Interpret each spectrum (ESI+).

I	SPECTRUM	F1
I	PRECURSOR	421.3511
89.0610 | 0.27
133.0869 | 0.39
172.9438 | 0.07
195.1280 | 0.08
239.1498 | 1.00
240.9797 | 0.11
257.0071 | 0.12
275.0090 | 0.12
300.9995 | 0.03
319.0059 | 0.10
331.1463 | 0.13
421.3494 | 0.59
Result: Ion C23H49O6+, likely [M+H]+ of C23H48O6; structure open. Likely class: Organooxygen compounds. (p = 0.90). RT 2.1 min.
Candidates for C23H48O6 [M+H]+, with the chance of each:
  0.08 2-[2-[2-[2-(2-tridecoxyethoxy)ethoxy]ethoxy]ethoxy]ethanol, CCCCCCCCCCCCCOCCOCCOCCOCCOCCO
  0.04 CCCCCCCCCCCC(C)OCCOCCOCCOCCOCCO (in silico)
  0.88 not listed
Peak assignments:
  239.1498: C10H23O6+
  421.3494: precursor

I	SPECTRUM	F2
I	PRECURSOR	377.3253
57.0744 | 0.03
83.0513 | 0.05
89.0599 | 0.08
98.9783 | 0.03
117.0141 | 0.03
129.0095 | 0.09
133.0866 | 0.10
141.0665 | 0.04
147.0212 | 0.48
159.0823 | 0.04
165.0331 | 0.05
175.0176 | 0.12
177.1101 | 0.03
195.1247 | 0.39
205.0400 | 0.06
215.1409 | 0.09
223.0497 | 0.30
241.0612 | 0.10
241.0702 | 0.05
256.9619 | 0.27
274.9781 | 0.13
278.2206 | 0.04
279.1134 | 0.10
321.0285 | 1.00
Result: Tentative composition C21H45O5+. RT 2.2 min.

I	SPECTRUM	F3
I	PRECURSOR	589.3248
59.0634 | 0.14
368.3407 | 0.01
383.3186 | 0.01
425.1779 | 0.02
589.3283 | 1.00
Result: Tentative composition C35H45N2O6+. Another ion of the same compound would help confirm this. RT 2.6 min.

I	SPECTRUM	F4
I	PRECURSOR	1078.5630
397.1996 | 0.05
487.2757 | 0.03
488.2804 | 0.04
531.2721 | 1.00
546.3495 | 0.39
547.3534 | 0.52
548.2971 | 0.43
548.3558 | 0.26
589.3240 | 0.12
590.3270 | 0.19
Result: Tentative composition C66H80NO12+. Another ion of the same compound would help confirm this. Some main peaks are unassigned, so the spectrum may be mixed. RT 2.2 min.

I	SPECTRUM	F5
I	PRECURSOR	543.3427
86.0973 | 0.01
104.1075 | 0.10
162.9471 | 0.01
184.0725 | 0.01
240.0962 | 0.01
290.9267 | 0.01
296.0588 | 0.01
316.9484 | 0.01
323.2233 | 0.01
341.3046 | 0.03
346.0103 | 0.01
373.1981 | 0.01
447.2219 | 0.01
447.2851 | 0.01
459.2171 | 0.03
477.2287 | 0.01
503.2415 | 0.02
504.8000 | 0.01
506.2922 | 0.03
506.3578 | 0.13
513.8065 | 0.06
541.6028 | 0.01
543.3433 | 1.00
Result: Small ions: 104.1075 C5H14NO+, 86.0973 C5H12N+. RT 2.4 min.

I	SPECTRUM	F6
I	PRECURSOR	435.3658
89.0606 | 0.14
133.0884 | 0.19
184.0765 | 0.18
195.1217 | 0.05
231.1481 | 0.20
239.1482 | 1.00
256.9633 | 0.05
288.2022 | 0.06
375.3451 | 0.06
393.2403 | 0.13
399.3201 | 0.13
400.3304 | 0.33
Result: Precursor loses H2O + NH3 to 400.3304. Small ions: 89.0606 C4H9O2+. RT 2.6 min.

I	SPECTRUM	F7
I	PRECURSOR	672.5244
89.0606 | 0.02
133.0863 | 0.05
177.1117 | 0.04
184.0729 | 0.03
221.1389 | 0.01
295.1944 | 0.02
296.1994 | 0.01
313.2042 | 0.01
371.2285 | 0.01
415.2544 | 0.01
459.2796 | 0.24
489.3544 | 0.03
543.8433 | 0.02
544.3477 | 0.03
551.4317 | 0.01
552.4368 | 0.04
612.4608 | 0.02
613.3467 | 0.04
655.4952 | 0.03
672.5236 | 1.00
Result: Ion C34H74NO11+, likely [M+NH4]+ of C34H70O11; structure open. Likely class: Organooxygen compounds. (p = 0.85). RT 2.3 min.
Candidates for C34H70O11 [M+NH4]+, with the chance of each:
  0.35 CCCCCCCCCCCCCCOCCOCCOCCOCCOCCOCCOCCOCCOCCOCCO
  0.05 CCCCCCCCCCCCC(C)OCCOCCOCCOCCOCCOCCOCCOCCOCCOCCO (in silico)
  0.60 not listed
Peak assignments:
  89.0606: C4H9O2+
  133.0863: C6H13O3+
  177.1117: C8H17O4+
  221.1389: C10H21O5+
  415.2544: C18H39O10+
  459.2796: C20H43O11+
  655.4952: C34H71O11+ (NH3 lost)
  672.5236: precursor

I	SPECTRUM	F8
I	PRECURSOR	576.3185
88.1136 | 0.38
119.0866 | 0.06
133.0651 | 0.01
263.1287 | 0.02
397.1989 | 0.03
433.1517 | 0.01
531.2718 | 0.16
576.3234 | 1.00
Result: Small ions: 119.0866 C9H11+, 88.1136 C5H14N+. RT 2.1 min.

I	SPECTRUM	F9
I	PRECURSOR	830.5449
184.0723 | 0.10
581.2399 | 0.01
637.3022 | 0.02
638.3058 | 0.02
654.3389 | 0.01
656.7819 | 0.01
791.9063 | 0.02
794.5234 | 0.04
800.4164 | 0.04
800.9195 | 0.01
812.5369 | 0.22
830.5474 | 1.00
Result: Precursor loses H2O to 812.5369, 2 H2O to 794.5234. RT 2.6 min.

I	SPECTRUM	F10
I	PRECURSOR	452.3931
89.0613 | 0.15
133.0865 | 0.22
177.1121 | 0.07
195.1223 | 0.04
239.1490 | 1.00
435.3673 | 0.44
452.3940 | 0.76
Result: [M+NH4]+ of C24H50O6; a weak lead is CCCCCCCCCCCCCCOCCOCCOCCOCCOCCO or something close to it. Likely class: Organooxygen compounds. (p = 0.51). RT 2.6 min.
Candidates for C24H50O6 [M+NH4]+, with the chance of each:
  0.25 CCCCCCCCCCCCCCOCCOCCOCCOCCOCCO
  0.05 CCCCCCCCCCCCC(C)OCCOCCOCCOCCOCCO (in silico)
  0.70 not listed
Peak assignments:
  239.1490: C10H23O6+
  435.3673: C24H51O6+ (NH3 lost)
  452.3940: precursor

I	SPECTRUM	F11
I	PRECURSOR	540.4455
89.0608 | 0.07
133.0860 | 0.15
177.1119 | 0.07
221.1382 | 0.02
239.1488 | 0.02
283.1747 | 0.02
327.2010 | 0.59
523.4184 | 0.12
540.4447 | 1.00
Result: Ion C28H62NO8+, likely [M+NH4]+ of C28H58O8; structure open. (p = 0.87). RT 2.5 min.
Candidates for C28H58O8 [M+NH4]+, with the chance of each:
  0.26 CCCCCCCCCCCCCCOCCOCCOCCOCCOCCOCCOCCO
  0.06 CCCCCCCCCCCCC(C)OCCOCCOCCOCCOCCOCCOCCO (in silico)
  0.68 not listed
Peak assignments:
  327.2010: C14H31O8+
  523.4184: C28H59O8+ (NH3 lost)
  540.4447: precursor

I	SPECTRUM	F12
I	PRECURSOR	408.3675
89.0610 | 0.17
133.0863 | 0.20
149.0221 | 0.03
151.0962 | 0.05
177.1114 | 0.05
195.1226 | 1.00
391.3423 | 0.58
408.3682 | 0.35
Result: [M+NH4]+ of C22H46O5; a weak lead is 2-[2-[2-(2-tetradecoxyethoxy)ethoxy]ethoxy]ethanol, CCCCCCCCCCCCCCOCCOCCOCCOCCO or something close to it. Likely class: Organooxygen compounds. (p = 0.51). RT 2.7 min.
Candidates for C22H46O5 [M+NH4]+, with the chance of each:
  0.51 2-[2-[2-(2-tetradecoxyethoxy)ethoxy]ethoxy]ethanol, CCCCCCCCCCCCCCOCCOCCOCCOCCO
  0.49 not listed
Peak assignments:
  151.0962: C6H15O4+
  195.1226: C8H19O5+
  391.3423: C22H47O5+ (NH3 lost)
  408.3682: precursor

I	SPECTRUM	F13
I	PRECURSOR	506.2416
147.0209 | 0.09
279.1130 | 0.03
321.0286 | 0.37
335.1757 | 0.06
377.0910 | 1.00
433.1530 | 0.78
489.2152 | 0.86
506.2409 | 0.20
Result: Ion C23H42NO7P2+, likely [M+NH4]+ of C23H38O7P2; structure open. (p = 0.81). RT 2.2 min.
Candidates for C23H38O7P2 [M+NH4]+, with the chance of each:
  0.18 CC(C)(C)c1cc(C(C)(C)C)c(OP2OCC3(CO2)COP(=O)(O)OC3)c(C(C)(C)C)c1 (in silico)
  0.82 not listed
Peak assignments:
  147.0209: C5H8O3P+
  321.0286: C11H15O7P2+
  377.0910: C15H23O7P2+
  433.1530: C19H31O7P2+ (C4H11N lost)
  489.2152: C23H39O7P2+ (NH3 lost)
  506.2409: precursor

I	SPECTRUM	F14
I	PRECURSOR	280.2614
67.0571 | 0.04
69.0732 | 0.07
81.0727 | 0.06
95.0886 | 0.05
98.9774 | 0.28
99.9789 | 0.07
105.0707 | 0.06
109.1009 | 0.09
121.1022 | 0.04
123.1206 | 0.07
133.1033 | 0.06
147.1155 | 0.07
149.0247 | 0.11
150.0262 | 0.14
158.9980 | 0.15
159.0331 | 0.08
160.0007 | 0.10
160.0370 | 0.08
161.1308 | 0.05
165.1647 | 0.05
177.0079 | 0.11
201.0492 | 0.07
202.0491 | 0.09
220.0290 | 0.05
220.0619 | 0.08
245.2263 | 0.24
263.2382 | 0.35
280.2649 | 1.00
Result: Tentative composition C18H34NO+. RT 2.1 min.

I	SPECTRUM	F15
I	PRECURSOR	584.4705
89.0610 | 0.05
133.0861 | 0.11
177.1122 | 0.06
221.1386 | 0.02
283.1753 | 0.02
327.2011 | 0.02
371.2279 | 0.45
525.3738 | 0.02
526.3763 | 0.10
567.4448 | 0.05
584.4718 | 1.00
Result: [M+NH4]+ of C30H62O9; a weak lead is CCCCCCCCCCCCCCOCCOCCOCCOCCOCCOCCOCCOCCO or something close to it. (p = 0.51). RT 2.3 min.
Candidates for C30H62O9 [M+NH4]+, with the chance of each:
  0.39 CCCCCCCCCCCCCCOCCOCCOCCOCCOCCOCCOCCOCCO
  0.05 CCCCCCCCCCCCC(C)OCCOCCOCCOCCOCCOCCOCCOCCO (in silico)
  0.56 not listed
Peak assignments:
  89.0610: C4H9O2+
  133.0861: C6H13O3+
  177.1122: C8H17O4+
  327.2011: C14H31O8+
  371.2279: C16H35O9+
  567.4448: C30H63O9+ (NH3 lost)
  584.4718: precursor

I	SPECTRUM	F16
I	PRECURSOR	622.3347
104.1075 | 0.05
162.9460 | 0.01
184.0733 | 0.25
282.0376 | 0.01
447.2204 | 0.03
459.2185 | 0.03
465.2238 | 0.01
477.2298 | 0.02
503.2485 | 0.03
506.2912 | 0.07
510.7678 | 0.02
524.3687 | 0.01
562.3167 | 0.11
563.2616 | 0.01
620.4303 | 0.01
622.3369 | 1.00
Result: Precursor loses C2H4O2 to 562.3167. Small ions: 104.1075 C5H14NO+. RT 2.4 min.

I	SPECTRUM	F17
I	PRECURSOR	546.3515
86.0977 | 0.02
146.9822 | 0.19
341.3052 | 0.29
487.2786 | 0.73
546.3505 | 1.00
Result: Probably LPC 18:0, C26H54NO7P, as [M+Na]+. (p = 0.74). RT 2.2 min.
Peak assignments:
  146.9822: C2H5NaO4P+
  341.3052: C21H41O3+
  487.2786: C23H45NaO7P+ (C3H9N lost)
  546.3505: precursor

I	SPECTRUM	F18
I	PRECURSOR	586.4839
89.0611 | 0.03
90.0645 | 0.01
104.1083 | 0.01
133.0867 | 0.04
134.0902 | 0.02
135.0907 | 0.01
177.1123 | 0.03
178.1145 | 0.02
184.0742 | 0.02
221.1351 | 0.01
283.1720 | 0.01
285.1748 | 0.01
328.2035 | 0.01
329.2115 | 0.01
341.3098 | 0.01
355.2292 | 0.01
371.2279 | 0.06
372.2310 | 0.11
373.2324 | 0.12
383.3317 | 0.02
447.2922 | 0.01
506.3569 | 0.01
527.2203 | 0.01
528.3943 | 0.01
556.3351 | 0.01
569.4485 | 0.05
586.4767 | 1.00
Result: Small ions: 104.1083 C5H14NO+, 89.0611 C4H9O2+. RT 2.4 min.

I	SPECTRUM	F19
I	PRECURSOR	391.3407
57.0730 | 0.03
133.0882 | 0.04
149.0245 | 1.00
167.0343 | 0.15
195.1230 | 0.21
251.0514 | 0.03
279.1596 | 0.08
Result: Ion formula C22H47O5+; adduct and structure open. Another ion of the same compound would help confirm this. RT 2.6 min.

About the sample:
Sample origin: Rattus norvegicus
Sample metadata: method: reversed phase LC-QTOF; genotype: high capacity runner; material: plasma; treatment: caloric restriction 40%; feeding state: Fast; time: 52 weeks of diet
Study: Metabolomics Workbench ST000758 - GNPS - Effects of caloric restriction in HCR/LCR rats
